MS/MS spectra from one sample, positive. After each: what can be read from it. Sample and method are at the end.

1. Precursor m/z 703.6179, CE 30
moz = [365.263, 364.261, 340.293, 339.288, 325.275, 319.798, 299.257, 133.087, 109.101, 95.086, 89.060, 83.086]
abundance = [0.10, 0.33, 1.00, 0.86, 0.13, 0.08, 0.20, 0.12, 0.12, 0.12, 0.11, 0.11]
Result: Small ions: 109.101 C8H13+, 95.086 C7H11+, 89.060 C4H9O2+, 83.086 C6H11+. The spectrum may be mixed. Retention time: 15.0 min.

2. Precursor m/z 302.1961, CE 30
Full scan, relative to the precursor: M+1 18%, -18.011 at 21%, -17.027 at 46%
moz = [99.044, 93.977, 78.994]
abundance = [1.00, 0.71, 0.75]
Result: Tentative composition C15H28NO5+. Retention time: 15.0 min.

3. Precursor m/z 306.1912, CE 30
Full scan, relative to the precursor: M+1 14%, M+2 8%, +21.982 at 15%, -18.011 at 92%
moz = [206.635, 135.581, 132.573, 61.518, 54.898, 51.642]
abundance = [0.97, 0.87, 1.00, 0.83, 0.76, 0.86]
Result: Tentative composition C14H28NO6+. This scan alone may not settle the call. Much of the strong signal is not assigned to this ion. Retention time: 15.0 min.

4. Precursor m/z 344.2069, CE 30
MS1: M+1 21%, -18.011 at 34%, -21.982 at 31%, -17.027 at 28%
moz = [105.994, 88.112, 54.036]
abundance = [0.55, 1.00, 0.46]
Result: Tentative composition C17H30NO6+. This ion alone may not settle the call. Much of the strong signal is not assigned to this ion. Retention time: 15.0 min.

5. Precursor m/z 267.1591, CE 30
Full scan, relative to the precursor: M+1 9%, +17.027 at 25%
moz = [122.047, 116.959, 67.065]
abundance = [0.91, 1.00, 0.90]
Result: Tentative composition C15H23O4+. This scan alone may not settle the call. Much of the strong signal is not assigned to this ion. Retention time: 15.0 min.

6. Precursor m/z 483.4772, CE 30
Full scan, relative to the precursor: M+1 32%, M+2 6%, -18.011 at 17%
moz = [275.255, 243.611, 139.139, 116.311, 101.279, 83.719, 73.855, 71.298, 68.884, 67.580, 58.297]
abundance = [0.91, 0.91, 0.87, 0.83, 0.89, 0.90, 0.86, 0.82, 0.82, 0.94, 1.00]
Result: Tentative composition C31H63O3+. This scan alone may not settle the call. Much of the strong signal is not assigned to this ion. Retention time: 15.0 min.

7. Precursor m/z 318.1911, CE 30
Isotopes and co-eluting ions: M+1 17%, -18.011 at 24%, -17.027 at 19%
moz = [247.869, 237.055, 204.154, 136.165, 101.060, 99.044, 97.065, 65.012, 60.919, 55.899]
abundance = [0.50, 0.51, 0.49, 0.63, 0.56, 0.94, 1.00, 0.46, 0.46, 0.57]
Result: Composition C15H28NO6+; not identified further. This scan alone may not settle the call. Much of the strong signal is not assigned to this ion. Retention time: 15.0 min.

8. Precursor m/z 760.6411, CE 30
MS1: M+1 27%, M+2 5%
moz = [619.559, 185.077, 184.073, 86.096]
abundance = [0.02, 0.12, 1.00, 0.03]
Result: Lipid SM 38:1;O2 (C43H87N2O6P, [M+H]+); chains and positions are not fixed. The selected precursor is its M+1 isotope peak. Confidence 0.93. Retention time: 15.0 min.

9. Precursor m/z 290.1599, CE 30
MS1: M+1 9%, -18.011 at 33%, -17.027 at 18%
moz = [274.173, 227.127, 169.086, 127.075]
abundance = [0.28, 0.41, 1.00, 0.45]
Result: Tentative composition C13H24NO6+. This scan alone may not settle the call. Confidence 0.88. Retention time: 15.0 min.
Fragment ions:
- 127.075 = C7H11O2+
- 169.086 = C9H13O3+
- 227.127 = C12H19O4+ (CH5NO2 lost)

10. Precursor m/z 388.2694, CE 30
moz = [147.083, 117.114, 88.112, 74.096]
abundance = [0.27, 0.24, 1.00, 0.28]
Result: Tentative composition C20H38NO6+. Confidence 0.60. The spectrum may be mixed. Retention time: 15.0 min.
Fragment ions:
- 74.096 = C4H12N+
- 88.112 = C5H14N+
Candidates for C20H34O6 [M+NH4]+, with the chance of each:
- TXB2, CCCCCC(O)C=CC1OC(O)CC(O)C1CC=CCCCC(=O)O (0.14)
- none of these (0.86)

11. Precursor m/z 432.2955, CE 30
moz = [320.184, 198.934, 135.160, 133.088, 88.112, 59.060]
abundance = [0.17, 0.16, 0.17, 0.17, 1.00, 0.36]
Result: Tentative composition C22H42NO7+. This scan alone may not settle the call. Confidence 0.88. The spectrum may be mixed. Retention time: 15.0 min.
Fragment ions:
- 88.112 = C5H14N+
- 133.088 = C9H11N+•

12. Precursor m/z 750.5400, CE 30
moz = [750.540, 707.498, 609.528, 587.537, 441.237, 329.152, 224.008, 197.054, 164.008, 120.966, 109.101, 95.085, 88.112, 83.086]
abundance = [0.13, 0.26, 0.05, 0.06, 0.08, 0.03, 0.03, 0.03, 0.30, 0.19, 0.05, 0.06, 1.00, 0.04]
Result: Probably PE O-36:3, C41H78NO7P, as [M+Na]+. Confidence 0.80. The spectrum may be mixed. Retention time: 15.0 min.
Fragment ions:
- 83.086 = C6H11+
- 88.112 = C5H14N+
- 95.085 = C7H11+
- 109.101 = C8H13+
- 164.008 = C2H8NNaO4P+
- 441.237 = C21H39NaO6P+
- 707.498 = C39H73NaO7P+ (C2H5N lost)
- 750.540 = C41H78NNaO7P+ (precursor)

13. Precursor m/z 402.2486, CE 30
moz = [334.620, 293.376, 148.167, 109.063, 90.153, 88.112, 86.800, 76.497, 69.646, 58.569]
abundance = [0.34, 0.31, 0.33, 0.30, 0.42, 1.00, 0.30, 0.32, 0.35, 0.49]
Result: Tentative composition C20H36NO7+. This ion alone may not settle the call. Much of the strong signal is not assigned to this ion. The spectrum may be mixed. Retention time: 15.0 min.

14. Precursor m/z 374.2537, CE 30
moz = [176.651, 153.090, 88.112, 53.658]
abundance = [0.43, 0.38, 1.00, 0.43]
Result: Tentative composition C19H36NO6+. This scan alone may not settle the call. Confidence 0.86. The spectrum may be mixed. Retention time: 15.0 min.
Fragment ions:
- 88.112 = C5H14N+
- 153.090 = C9H13O2+

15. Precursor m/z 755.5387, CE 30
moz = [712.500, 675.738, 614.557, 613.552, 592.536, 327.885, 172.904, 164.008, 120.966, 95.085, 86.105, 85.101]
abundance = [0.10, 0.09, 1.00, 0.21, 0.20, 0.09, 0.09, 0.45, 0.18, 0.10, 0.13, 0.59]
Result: Tentative composition C40H78NNaO8P+. The selected precursor is its M+1 isotope peak. The spectrum may be mixed. Retention time: 15.0 min.

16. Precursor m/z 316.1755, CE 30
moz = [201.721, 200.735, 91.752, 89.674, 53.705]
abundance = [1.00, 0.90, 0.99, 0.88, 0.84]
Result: Tentative composition C15H26NO6+. This ion alone may not settle the call. Much of the strong signal is not assigned to this ion. The spectrum may be mixed. Retention time: 15.0 min.

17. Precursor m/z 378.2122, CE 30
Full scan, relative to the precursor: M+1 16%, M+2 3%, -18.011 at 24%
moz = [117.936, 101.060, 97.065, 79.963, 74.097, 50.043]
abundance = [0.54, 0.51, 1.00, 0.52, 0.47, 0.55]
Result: Composition C17H32NO8+; not identified further. This scan alone may not settle the call. Confidence 0.96. Retention time: 15.0 min.
Fragment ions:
- 97.065 = C6H9O+
- 101.060 = C5H9O2+

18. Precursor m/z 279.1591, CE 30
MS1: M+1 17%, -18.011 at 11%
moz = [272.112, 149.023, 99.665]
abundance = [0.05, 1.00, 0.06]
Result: Composition C16H23O4+; not identified further. Class: Benzene and substituted derivatives. This scan alone may not settle the call. Confidence 0.98. Retention time: 15.0 min.
Fragment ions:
- 149.023 = C8H5O3+
Candidates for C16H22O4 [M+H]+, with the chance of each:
- Dibutyl phthalate, CCCCOC(=O)c1ccccc1C(=O)OCCCC (0.23)
- Diisobutyl phthalate, CC(C)COC(=O)c1ccccc1C(=O)OCC(C)C (0.15)
- Octyl hydrogen phthalate, CCCCCCCCOC(=O)c1ccccc1C(=O)O (0.03)
- none of these (0.59)

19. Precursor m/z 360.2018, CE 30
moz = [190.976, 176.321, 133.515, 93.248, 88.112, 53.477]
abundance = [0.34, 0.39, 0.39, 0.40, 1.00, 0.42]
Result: Tentative composition C17H30NO7+. This ion alone may not settle the call. Much of the strong signal is not assigned to this ion. The spectrum may be mixed. Retention time: 15.0 min.

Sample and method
Organism: Caenorhabditis elegans
Acquired on: Thermo Orbitrap ID-X Tribrid
Run details: medium: NGM plates with OP50, 51 mM NaCl; material: whole worms (day 1 adults); genotype: osm-8(dr170) ptr-23(dr180) double mutant; method: positive mode lipidomics, C18; time: day 1 adult; sample source: C.Elegans tissue
Title: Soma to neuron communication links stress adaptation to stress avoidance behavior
